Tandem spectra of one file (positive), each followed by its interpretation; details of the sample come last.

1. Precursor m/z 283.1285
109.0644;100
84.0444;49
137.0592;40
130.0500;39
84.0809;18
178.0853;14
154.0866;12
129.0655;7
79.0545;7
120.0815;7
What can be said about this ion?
Fragments with one fitting formula: 154.0866 C8H12NO2+, 130.0500 C5H8NO3+, 129.0655 C5H9N2O2+, 109.0644 C7H9O+, 84.0809 C5H10N+, 84.0444 C4H6NO+, 79.0545 C6H7+. Often a marker: 84.0809 (lysine or pipecolate immonium), 84.0444 (glutamate or glutamine fragment); isomers are possible. tR 254 s.

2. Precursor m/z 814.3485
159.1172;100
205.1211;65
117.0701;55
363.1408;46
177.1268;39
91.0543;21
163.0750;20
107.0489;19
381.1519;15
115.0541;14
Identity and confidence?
Fragments with one fitting formula: 159.1172 C12H15+, 117.0701 C9H9+, 115.0541 C9H7+, 107.0489 C7H7O+, 91.0543 C7H7+. Often a marker: 91.0543 (benzyl or tropylium); isomers are possible. tR 254 s.

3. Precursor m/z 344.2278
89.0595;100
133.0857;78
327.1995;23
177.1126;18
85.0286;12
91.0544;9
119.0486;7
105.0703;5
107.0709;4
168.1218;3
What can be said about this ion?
Fragments with one fitting formula: 133.0857 C6H13O3+, 91.0544 C7H7+, 89.0595 C4H9O2+, 85.0286 C4H5O2+. Often a marker: 133.0857 (polyethylene glycol unit), 89.0595 (polyethylene glycol unit); isomers are possible. tR 256 s.

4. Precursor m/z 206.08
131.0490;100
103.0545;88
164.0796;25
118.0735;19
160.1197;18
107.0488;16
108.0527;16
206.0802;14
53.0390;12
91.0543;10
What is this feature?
Fragments with one fitting formula: 107.0488 C7H7O+, 103.0545 C8H7+, 91.0543 C7H7+, 53.0390 C4H5+. tR 256 s.

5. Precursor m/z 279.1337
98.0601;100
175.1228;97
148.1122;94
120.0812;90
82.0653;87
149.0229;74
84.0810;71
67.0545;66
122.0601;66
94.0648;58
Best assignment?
Fragments with one fitting formula: 149.0229 C8H5O3+, 148.1122 C10H14N+, 122.0601 C7H8NO+, 120.0812 C8H10N+, 98.0601 C5H8NO+, 94.0648 C6H8N+, 84.0810 C5H10N+, 82.0653 C5H8N+, 67.0545 C5H7+. Often a marker: 149.0229 (phthalate), 120.0812 (phenylalanine immonium), 84.0810 (lysine or pipecolate immonium); isomers are possible. tR 256 s.

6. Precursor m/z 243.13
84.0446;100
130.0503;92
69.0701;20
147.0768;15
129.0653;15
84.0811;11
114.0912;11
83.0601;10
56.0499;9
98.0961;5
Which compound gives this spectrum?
Fragments with one fitting formula: 147.0768 C5H11N2O3+, 114.0912 C6H12NO+, 84.0811 C5H10N+, 69.0701 C5H9+, 56.0499 C3H6N+. tR 256 s.

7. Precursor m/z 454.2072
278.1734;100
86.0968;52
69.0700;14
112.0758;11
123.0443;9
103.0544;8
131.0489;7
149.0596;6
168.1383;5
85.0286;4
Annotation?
Fragments with one fitting formula: 123.0443 C7H7O2+, 112.0758 C6H10NO+, 103.0544 C8H7+, 86.0968 C5H12N+, 69.0700 C5H9+. Often a marker: 86.0968 (leucine or isoleucine immonium); isomers are possible. tR 257 s.

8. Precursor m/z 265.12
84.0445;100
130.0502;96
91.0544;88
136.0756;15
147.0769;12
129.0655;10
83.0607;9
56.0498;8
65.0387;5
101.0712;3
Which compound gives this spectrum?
Fragments with one fitting formula: 147.0769 C5H11N2O3+, 136.0756 C8H10NO+, 130.0502 C5H8NO3+, 129.0655 C5H9N2O2+, 91.0544 C7H7+, 84.0445 C4H6NO+, 83.0607 C4H7N2+, 65.0387 C5H5+, 56.0498 C3H6N+. Often a marker: 91.0544 (benzyl or tropylium), 84.0445 (glutamate or glutamine fragment); isomers are possible. tR 257 s.

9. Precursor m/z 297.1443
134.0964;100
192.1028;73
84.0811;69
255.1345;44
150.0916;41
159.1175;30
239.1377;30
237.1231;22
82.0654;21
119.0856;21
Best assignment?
Fragments with one fitting formula: 150.0916 C9H12NO+, 134.0964 C9H12N+, 119.0856 C9H11+, 84.0811 C5H10N+, 82.0654 C5H8N+. Often a marker: 84.0811 (lysine or pipecolate immonium); isomers are possible. tR 257 s.

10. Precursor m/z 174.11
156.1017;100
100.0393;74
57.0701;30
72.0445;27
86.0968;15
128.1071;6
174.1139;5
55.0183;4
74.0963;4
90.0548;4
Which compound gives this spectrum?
Fragments with one fitting formula: 100.0393 C4H6NO2+. tR 258 s.

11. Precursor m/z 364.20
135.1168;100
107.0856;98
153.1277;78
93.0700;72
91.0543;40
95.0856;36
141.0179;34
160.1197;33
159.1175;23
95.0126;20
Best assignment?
Fragments with one fitting formula: 153.1277 C10H17O+, 135.1168 C10H15+, 107.0856 C8H11+, 95.0856 C7H11+, 95.0126 C5H3O2+, 93.0700 C7H9+, 91.0543 C7H7+. Often a marker: 91.0543 (benzyl or tropylium); isomers are possible. tR 258 s.

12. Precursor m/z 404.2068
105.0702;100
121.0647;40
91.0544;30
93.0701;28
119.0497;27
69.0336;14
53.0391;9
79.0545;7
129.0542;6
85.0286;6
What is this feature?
Fragments with one fitting formula: 129.0542 C6H9O3+, 121.0647 C8H9O+, 105.0702 C8H9+, 93.0701 C7H9+, 91.0544 C7H7+, 85.0286 C4H5O2+, 79.0545 C6H7+, 69.0336 C4H5O+. Often a marker: 91.0544 (benzyl or tropylium); isomers are possible. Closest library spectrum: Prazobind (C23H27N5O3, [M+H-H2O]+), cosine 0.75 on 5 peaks; too weak to name it. tR 258 s.

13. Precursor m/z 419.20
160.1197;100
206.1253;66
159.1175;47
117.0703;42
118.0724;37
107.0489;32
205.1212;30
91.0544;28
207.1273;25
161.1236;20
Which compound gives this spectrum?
Fragments with one fitting formula: 117.0703 C9H9+, 107.0489 C7H7O+, 91.0544 C7H7+. Often a marker: 91.0544 (benzyl or tropylium); isomers are possible. tR 259 s.

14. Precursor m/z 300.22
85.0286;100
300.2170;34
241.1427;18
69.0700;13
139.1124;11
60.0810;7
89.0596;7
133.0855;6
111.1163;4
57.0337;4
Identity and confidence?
Fragments with one fitting formula: 89.0596 C4H9O2+, 85.0286 C4H5O2+, 69.0700 C5H9+, 60.0810 C3H10N+. Often a marker: 85.0286 (the acylcarnitine marker); isomers are possible. tR 259 s.

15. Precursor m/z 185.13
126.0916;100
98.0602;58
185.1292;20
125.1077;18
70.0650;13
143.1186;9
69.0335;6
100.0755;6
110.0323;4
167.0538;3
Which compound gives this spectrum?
Fragments with one fitting formula: 126.0916 C7H12NO+, 125.1077 C7H13N2+, 100.0755 C5H10NO+, 98.0602 C5H8NO+, 70.0650 C4H8N+, 69.0335 C4H5O+. tR 259 s.

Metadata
Organism or sample type: Homo sapiens
Instrument: Q Exactive
Study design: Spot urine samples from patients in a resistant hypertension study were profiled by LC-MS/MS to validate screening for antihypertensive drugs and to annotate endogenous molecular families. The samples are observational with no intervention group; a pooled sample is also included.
Sample: clinical group: resistant hypertension patients; extract: chloroform/methanol/water (1:3:1); smoking: Smoker; material: urine; method: pHILIC, Q Exactive, positive mode MS/MS
Data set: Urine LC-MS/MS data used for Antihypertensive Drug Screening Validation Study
